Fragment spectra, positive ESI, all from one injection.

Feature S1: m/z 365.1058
94.001: 26; 109.027: 29 "C6H5O2+"; 175.197: 3; 203.052: 100 "C6H12NaO6+"; 313.101: 7
C12H22NaO11+; most likely C12H22O11 as [M+Na]+. No structure assigned. Class: Organooxygen compounds. Elutes at 0.5 min.

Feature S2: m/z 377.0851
84.043: 47; 85.029: 56 "C4H5O2+"; 89.038: 72 "C7H5+"; 93.070: 87 "C7H9+"; 95.049: 92 "C6H7O+"; 96.079: 38; 112.021: 39; 117.032: 46 "C6H6NaO+"; 118.037: 91; 119.050: 53 "C8H7O+"; 128.032: 34; 135.043: 59 "C8H7O2+"; 137.060: 48 "C8H9O2+"; 145.028: 73 "C9H5O2+"; 163.039: 84 "C9H7O3+"; 166.086: 100; 168.075: 47; 172.062: 88; 184.988: 46; 185.009: 92; 201.005: 21; 221.097: 28
C16H18NaO9+; most likely C16H18O9 as [M+Na]+. No structure assigned. Elutes at 1.0 min.

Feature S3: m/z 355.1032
55.054: 4; 77.039: 5 "C6H5+ phenyl"; 79.055: 9 "C6H7+"; 83.049: 4; 89.039: 60 "C7H5+"; 107.049: 9 "C7H7O+"; 117.034: 100 "C8H5O+"; 117.089: 3; 135.044: 96 "C8H7O2+"; 145.029: 92 "C9H5O2+"; 163.039: 100 "C9H7O3+ caffeoyl acylium"
Likely Chlorogenic Acid, O=C(C=Cc1ccc(O)c(O)c1)OC1CC(O)(C(=O)O)CC(O)C1O (C16H18O9, [M+H]+). Class: Cinnamic acids and derivatives. Elutes at 1.2 min.
Ranked candidates for C16H18O9 [M+H]+: Chlorogenic Acid, O=C(C=Cc1ccc(O)c(O)c1)OC1CC(O)(C(=O)O)CC(O)C1O: 0.86 | Cryptochlorogenic acid, O=C(C=Cc1ccc(O)c(O)c1)OC1C(O)CC(O)(C(=O)O)CC1O: 0.04 | not listed: 0.10

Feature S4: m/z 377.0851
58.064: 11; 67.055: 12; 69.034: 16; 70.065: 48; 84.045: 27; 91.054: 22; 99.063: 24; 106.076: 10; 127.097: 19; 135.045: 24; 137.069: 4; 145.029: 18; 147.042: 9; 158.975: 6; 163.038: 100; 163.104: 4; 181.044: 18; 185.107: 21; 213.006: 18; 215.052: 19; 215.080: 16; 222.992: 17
Small ions: 91.054 C7H7+, 84.045 C4H6NO+, 70.065 C4H8N+, 69.034 C4H5O+, 67.055 C5H7+, 58.064 C3H8N+. Elutes at 1.1 min.

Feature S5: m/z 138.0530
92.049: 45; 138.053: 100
The ion is C5H9NNaO2+. Another ion of the same compound would help confirm this. Elutes at 0.4 min.

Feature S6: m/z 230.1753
41.038: 41 "C3H5+"; 42.033: 9 "C2H4N+"; 43.017: 100 "C2H3O+"; 43.054: 30 "C3H7+"; 44.049: 28 "C2H6N+"; 55.042: 4; 55.053: 9 "C4H7+"; 57.058: 3; 57.068: 6; 58.065: 32 "C3H8N+"; 59.072: 3; 60.043: 5 "C2H6NO+"; 69.070: 18 "C5H9+"; 70.065: 42 "C4H8N+"; 71.068: 3; 72.080: 9 "C4H10N+"; 73.028: 4 "C3H5O2+"; 81.018: 4; 84.080: 17 "C5H10N+"; 86.096: 30 "C5H12N+"; 126.126: 9
C12H24NO3+; most likely C12H23NO3 as [M+H]+. No structure assigned. Class: Carboxylic acids and derivatives. Elutes at 0.8 min.

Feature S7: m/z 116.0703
43.017: 10 "C2H3O+ (C3H7NO lost)"; 58.065: 10 "C3H8N+ (C2H2O2 lost)"; 70.065: 100 "C4H8N+ pyrrolinium (proline/pyrrolidine immonium)"; 116.071: 28 "C5H10NO2+ (precursor)"
Likely Proline, O=C(O)C1CCCN1 (C5H9NO2, [M+H]+). Class: Carboxylic acids and derivatives. Elutes at 1.1 min.
Ranked candidates for C5H9NO2 [M+H]+: Proline, O=C(O)C1CCCN1: 0.82 | not listed: 0.18

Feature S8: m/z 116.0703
43.017: 8 "C2H3O+ (C3H7NO lost)"; 58.065: 15 "C3H8N+ (C2H2O2 lost)"; 70.065: 100 "C4H8N+ pyrrolinium (proline/pyrrolidine immonium)"; 116.071: 27 "C5H10NO2+ (precursor)"
Likely Proline, O=C(O)C1CCCN1 (C5H9NO2, [M+H]+). Class: Carboxylic acids and derivatives. Elutes at 1.1 min.
Ranked candidates for C5H9NO2 [M+H]+: Proline, O=C(O)C1CCCN1: 0.82 | not listed: 0.18

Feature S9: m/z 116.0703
43.017: 18 "C2H3O+ (C3H7NO lost)"; 43.054: 12 "C3H7+ (C2H3NO2 lost)"; 58.064: 14 "C3H8N+ (C2H2O2 lost)"; 68.048: 5 "C4H6N+ (CH4O2 lost)"; 70.065: 100 "C4H8N+ pyrrolinium (proline/pyrrolidine immonium)"
Likely Proline, O=C(O)C1CCCN1 (C5H9NO2, [M+H]+). Class: Carboxylic acids and derivatives. Elutes at 0.4 min.
Ranked candidates for C5H9NO2 [M+H]+: Proline, O=C(O)C1CCCN1: 0.82 | not listed: 0.18

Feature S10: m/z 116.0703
43.017: 8 "C2H3O+ (C3H7NO lost)"; 58.065: 11 "C3H8N+ (C2H2O2 lost)"; 70.065: 100 "C4H8N+ pyrrolinium (proline/pyrrolidine immonium)"; 116.071: 26 "C5H10NO2+ (precursor)"
Likely Proline, O=C(O)C1CCCN1 (C5H9NO2, [M+H]+). Class: Carboxylic acids and derivatives. Elutes at 1.1 min.
Ranked candidates for C5H9NO2 [M+H]+: Proline, O=C(O)C1CCCN1: 0.82 | not listed: 0.18

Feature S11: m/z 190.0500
116.049: 4 "C8H6N+ (C2H2O3 lost)"; 144.044: 100 "C9H6NO+ (CH2O2 lost)"; 144.103: 4; 162.054: 6 "C9H8NO2+ (CO lost)"; 172.039: 34 "C10H6NO2+ (H2O lost)"; 190.050: 86 "C10H8NO3+ (precursor)"
Likely Kynurenic acid, O=C(O)c1cc(=O)c2ccccc2[nH]1 (C10H7NO3, [M+H]+). Elutes at 1.2 min.
Ranked candidates for C10H7NO3 [M+H]+: Kynurenic acid, O=C(O)c1cc(=O)c2ccccc2[nH]1: 0.78 | 8-hydroxy-2-quinolinecarboxylic acid, O=C(O)c1ccc2cccc(O)c2n1: 0.04 | not listed: 0.18

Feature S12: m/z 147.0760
52.931: 5; 84.044: 100 "C4H6NO+ (CH5NO2 lost)"; 84.080: 50; 102.053: 8; 130.050: 58 "C5H8NO3+ (NH3 lost)"; 147.074: 22
[M+H]+ of C5H10N2O3; probably Glutamine, NC(=O)CCC(N)C(=O)O or a near isomer. Class: Carboxylic acids and derivatives. Elutes at 0.5 min.
Ranked candidates for C5H10N2O3 [M+H]+: Glutamine, NC(=O)CCC(N)C(=O)O: 0.44 | not listed: 0.56

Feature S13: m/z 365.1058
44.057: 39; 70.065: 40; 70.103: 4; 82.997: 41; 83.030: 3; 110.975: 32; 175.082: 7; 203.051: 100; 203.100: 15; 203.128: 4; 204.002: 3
Neutral losses: C6H10O5 to 203.051. Small ions: 70.065 C4H8N+. Elutes at 0.5 min.

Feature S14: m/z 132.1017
41.038: 52 "C3H5+ (C3H9NO2 lost)"; 43.054: 38 "C3H7+ (C3H7NO2 lost)"; 44.049: 81 "C2H6N+ (C4H8O2 lost)"; 54.033: 4; 57.057: 10; 58.064: 4; 69.070: 64 "C5H9+ (CH5NO2 lost)"; 73.064: 3; 86.096: 100 "C5H12N+ (CH2O2 lost)"; 115.054: 5
Tentatively Leucine, CC(C)CC(N)C(=O)O or a related isomer (C6H13NO2, [M+H]+). Class: Carboxylic acids and derivatives. Elutes at 0.7 min.
Ranked candidates for C6H13NO2 [M+H]+: Leucine, CC(C)CC(N)C(=O)O: 0.63 | Isoleucine, CCC(C)C(N)C(=O)O: 0.13 | not listed: 0.24

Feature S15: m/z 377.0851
60.080: 3; 75.044: 3 "C3H7O2+"; 86.060: 3; 95.084: 3 "C7H11+"; 104.071: 2; 109.064: 3 "C7H9O+"; 112.076: 3; 116.071: 3; 116.107: 3; 163.038: 7 "C9H7O3+"; 164.039: 2; 180.037: 3; 185.020: 13 "C9H6NaO3+"; 197.042: 9 "C7H10NaO5+"; 203.027: 3; 215.054: 22; 257.152: 2; 265.087: 2; 302.089: 3; 331.078: 5 "C15H16NaO7+ (CH2O2 lost)"; 359.073: 9 "C16H16NaO8+ (H2O lost)"; 377.084: 100 "C16H18NaO9+ (precursor)"
Tentatively Chlorogenic Acid, O=C(C=Cc1ccc(O)c(O)c1)OC1CC(O)(C(=O)O)CC(O)C1O or a related isomer (C16H18O9, [M+Na]+). Elutes at 1.1 min.
Ranked candidates for C16H18O9 [M+Na]+: Chlorogenic Acid, O=C(C=Cc1ccc(O)c(O)c1)OC1CC(O)(C(=O)O)CC(O)C1O: 0.10 | O=C(C=Cc1ccc(O)c(O)c1)OC1CC(O)CC(O)(C(=O)O)C1O: 0.05 | O=COC1(O)CC(O)C(OC(=O)C=Cc2ccc(O)c(O)c2)C(O)C1: 0.04 | 1-Caffeoylquinic acid, O=C(C=Cc1ccc(O)c(O)c1)OC1(C(=O)O)CC(O)C(O)C(O)C1: 0.03 | CC1OC(O)(C(=O)O)CC(OC(=O)C=Cc2ccc(O)c(O)c2)C1O: 0.03 | not listed: 0.75

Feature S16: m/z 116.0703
43.018: 9 "C2H3O+ (C3H7NO lost)"; 58.065: 12 "C3H8N+ (C2H2O2 lost)"; 70.065: 100 "C4H8N+ pyrrolinium (proline/pyrrolidine immonium)"; 116.071: 26 "C5H10NO2+ (precursor)"
Likely Proline, O=C(O)C1CCCN1 (C5H9NO2, [M+H]+). Elutes at 1.2 min.
Ranked candidates for C5H9NO2 [M+H]+: Proline, O=C(O)C1CCCN1: 0.82 | not listed: 0.18

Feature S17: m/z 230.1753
41.038: 40 "C3H5+"; 43.018: 100 "C2H3O+"; 43.053: 14 "C3H7+"; 44.049: 14 "C2H6N+"; 45.033: 9 "C2H5O+"; 58.065: 44 "C3H8N+"; 59.048: 3; 69.070: 40 "C5H9+"; 70.066: 10 "C4H8N+"; 84.079: 3; 86.096: 28 "C5H12N+"; 126.128: 8 "C8H16N+"
C12H24NO3+; most likely C12H23NO3 as [M+H]+. No structure assigned. Class: Carboxylic acids and derivatives. Elutes at 0.8 min.

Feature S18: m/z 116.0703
43.018: 9 "C2H3O+ (C3H7NO lost)"; 58.065: 12 "C3H8N+ (C2H2O2 lost)"; 70.065: 100 "C4H8N+ pyrrolinium (proline/pyrrolidine immonium)"; 116.071: 22 "C5H10NO2+ (precursor)"
Likely Proline, O=C(O)C1CCCN1 (C5H9NO2, [M+H]+). Class: Carboxylic acids and derivatives. Elutes at 0.7 min.
Ranked candidates for C5H9NO2 [M+H]+: Proline, O=C(O)C1CCCN1: 0.82 | not listed: 0.18

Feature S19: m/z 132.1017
41.038: 42 "C3H5+ (C3H9NO2 lost)"; 43.054: 25 "C3H7+ (C3H7NO2 lost)"; 44.049: 85 "C2H6N+ (C4H8O2 lost)"; 56.049: 3; 57.057: 9; 58.065: 10 "C3H8N+ (C3H6O2 lost)"; 69.070: 75 "C5H9+ (CH5NO2 lost)"; 86.096: 100 "C5H12N+ (CH2O2 lost)"
Tentatively Leucine, CC(C)CC(N)C(=O)O or a related isomer (C6H13NO2, [M+H]+). Class: Carboxylic acids and derivatives. Elutes at 0.6 min.
Ranked candidates for C6H13NO2 [M+H]+: Leucine, CC(C)CC(N)C(=O)O: 0.63 | Isoleucine, CCC(C)C(N)C(=O)O: 0.13 | not listed: 0.24

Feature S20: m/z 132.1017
41.038: 32 "C3H5+ (C3H9NO2 lost)"; 43.054: 27 "C3H7+ (C3H7NO2 lost)"; 44.049: 66 "C2H6N+ (C4H8O2 lost)"; 56.050: 4; 57.057: 5; 58.065: 5 "C3H8N+ (C3H6O2 lost)"; 69.070: 44 "C5H9+ (CH5NO2 lost)"; 86.097: 100 "C5H12N+ (CH2O2 lost)"
Tentatively Leucine, CC(C)CC(N)C(=O)O or a related isomer (C6H13NO2, [M+H]+). Class: Carboxylic acids and derivatives. Elutes at 0.6 min.
Ranked candidates for C6H13NO2 [M+H]+: Leucine, CC(C)CC(N)C(=O)O: 0.64 | Isoleucine, CCC(C)C(N)C(=O)O: 0.13 | not listed: 0.23

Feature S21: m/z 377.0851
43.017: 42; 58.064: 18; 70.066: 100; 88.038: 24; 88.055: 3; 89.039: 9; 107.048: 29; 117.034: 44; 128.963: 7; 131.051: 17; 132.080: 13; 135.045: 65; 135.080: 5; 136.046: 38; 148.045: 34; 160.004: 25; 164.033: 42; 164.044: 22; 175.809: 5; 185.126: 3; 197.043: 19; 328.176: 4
Small ions: 132.080 C9H10N+, 89.039 C7H5+, 88.038 C3H6NO2+, 70.066 C4H8N+, 43.017 C2H3O+. Elutes at 1.1 min.

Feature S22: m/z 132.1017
41.038: 34 "C3H5+ (C3H9NO2 lost)"; 43.054: 27 "C3H7+ (C3H7NO2 lost)"; 44.049: 87 "C2H6N+ (C4H8O2 lost)"; 56.049: 3; 57.057: 11; 58.065: 5 "C3H8N+ (C3H6O2 lost)"; 59.048: 3; 69.069: 71 "C5H9+ (CH5NO2 lost)"; 86.096: 100 "C5H12N+ (CH2O2 lost)"
Tentatively Leucine, CC(C)CC(N)C(=O)O or a related isomer (C6H13NO2, [M+H]+). Class: Carboxylic acids and derivatives. Elutes at 0.5 min.
Ranked candidates for C6H13NO2 [M+H]+: Leucine, CC(C)CC(N)C(=O)O: 0.64 | Isoleucine, CCC(C)C(N)C(=O)O: 0.13 | not listed: 0.23

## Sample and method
Species: Thapsia garganica
Preparation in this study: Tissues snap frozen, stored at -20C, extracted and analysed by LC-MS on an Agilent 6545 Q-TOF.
Study: Thapsia Chemical Defense
Accession: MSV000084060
